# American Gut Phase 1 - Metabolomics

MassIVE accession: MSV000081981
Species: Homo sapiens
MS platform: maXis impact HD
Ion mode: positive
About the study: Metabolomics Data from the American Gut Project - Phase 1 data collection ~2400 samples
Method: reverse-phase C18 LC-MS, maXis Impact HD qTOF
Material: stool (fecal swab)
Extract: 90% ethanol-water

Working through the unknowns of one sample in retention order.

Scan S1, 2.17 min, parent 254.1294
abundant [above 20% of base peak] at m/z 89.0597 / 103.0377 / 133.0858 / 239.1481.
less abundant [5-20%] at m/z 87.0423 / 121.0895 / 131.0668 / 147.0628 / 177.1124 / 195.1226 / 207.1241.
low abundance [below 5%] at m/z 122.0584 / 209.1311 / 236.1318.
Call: Unassigned.

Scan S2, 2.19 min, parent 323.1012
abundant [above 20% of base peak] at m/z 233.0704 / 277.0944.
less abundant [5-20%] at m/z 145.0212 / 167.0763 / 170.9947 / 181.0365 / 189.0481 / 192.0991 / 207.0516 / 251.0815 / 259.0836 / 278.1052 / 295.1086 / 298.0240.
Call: Ion formula probably C18H15N2O4+. This scan alone may not settle the call.

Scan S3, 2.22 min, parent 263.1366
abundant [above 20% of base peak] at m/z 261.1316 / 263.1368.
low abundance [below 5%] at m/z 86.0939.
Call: Ion formula probably C12H20N2NaO3+. Another ion of the same compound would help confirm this.
